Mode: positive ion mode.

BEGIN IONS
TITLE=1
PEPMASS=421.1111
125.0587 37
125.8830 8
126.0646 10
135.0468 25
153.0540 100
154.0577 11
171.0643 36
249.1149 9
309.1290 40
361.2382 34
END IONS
No annotation. Retention time: 7.2 min.

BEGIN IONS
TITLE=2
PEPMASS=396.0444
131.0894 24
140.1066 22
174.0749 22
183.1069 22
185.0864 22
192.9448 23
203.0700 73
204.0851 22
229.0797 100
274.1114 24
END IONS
No annotation. Retention time: 4.5 min.

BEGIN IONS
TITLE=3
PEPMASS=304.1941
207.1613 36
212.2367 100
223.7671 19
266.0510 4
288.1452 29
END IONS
Tentative formulas, best first: C15H30NO3S+ 0.42. Retention time: 7.0 min.

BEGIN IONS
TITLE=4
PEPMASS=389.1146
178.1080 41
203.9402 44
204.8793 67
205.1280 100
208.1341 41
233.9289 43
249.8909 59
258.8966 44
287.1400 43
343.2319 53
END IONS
Tentative composition C20H18N2NaO5+. Another ion of the same compound would help confirm this. Some main peaks are unassigned, so the spectrum may be mixed. Retention time: 4.1 min.

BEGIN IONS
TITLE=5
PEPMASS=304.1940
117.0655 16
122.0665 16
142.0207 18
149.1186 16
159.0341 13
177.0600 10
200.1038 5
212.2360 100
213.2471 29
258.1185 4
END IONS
Tentative formulas, best first: C15H30NO3S+ 0.18. Retention time: 5.6 min.

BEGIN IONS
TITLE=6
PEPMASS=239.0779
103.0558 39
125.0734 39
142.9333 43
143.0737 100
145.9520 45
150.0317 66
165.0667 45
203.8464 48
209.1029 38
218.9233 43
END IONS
Tentative composition C14H11N2O2+. A better scan would help confirm this. Some main peaks are unassigned, so the spectrum may be mixed. Retention time: 5.3 min.

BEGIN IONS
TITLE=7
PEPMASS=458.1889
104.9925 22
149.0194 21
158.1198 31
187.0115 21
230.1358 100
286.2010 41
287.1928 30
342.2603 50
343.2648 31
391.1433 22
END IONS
Low-mass fragments fit 158.1198 C8H16NO2+. Retention time: 5.9 min.

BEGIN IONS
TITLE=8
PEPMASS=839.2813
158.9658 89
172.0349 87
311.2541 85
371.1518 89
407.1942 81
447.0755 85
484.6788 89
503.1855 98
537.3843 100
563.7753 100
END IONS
Unknown. Retention time: 6.5 min.

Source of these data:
Acquired on: maXis
Run type: standard
Method: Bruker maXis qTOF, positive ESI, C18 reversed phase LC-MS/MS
Material: natural product library compound MLS001140853
Dataset: NIH Natural Products Library
Accession: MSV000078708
